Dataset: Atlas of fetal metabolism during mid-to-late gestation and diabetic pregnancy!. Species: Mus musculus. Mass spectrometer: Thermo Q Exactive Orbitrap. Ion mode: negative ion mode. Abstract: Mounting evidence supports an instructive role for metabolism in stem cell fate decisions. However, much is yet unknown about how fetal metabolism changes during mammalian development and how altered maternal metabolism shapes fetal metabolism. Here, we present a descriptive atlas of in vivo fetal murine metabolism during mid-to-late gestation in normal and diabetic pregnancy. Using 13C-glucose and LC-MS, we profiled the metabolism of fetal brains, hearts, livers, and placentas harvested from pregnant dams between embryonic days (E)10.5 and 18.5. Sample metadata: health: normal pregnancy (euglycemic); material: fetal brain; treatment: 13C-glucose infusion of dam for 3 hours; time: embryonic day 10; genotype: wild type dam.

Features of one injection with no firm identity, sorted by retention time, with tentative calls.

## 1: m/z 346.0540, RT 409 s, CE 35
> 78.9574 9.6
> 87.0071 100.0
> 98.0593 12.2
> 106.9792 12.7
> 128.0335 5.8
> 143.0444 12.1
> 160.0054 16.5 = C4H5N2O3P-•
> 167.0438 6.8
> 170.0438 24.0
> 211.0003 6.7
> 250.0181 7.7
> 309.9850 10.2
> 310.1008 7.7
> 327.9970 6.6
Best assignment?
Tentatively adenosine 5'-monophosphate, Nc1ncnc2c1ncn2C1OC(COP(=O)(O)O)C(O)C1O or a related isomer (C10H14N5O7P, [M-H]-). The spectrum may be mixed.
Chance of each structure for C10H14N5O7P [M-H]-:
  adenosine 5'-monophosphate, Nc1ncnc2c1ncn2C1OC(COP(=O)(O)O)C(O)C1O 26%
  2'-Adenylic acid, Nc1ncnc2c1ncn2C1OC(CO)C(O)C1OP(=O)(O)O 12%
  3'-AMP, Nc1ncnc2c1ncn2C1OC(CO)C(OP(=O)(O)O)C1O 8%
  Nc1ncnc2c1ncn2C1OC(CO)C2OP(O)(O)(O)OC21 3%
  not listed 51%

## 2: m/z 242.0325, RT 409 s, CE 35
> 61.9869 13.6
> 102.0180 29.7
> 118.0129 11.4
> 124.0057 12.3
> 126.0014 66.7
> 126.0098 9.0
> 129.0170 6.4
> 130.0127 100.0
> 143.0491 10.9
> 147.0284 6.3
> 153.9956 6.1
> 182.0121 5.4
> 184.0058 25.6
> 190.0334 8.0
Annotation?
Best ion formula, uncertain: C6H12NO7S-. This scan alone may not settle the call.

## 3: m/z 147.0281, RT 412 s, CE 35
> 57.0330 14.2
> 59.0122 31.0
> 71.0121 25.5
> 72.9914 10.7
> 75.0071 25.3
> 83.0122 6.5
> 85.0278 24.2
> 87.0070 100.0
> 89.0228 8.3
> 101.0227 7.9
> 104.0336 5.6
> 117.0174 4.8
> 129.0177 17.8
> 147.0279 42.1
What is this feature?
Ion formula C5H7O5-; adduct and structure open. Some main peaks are unassigned, so the spectrum may be mixed.
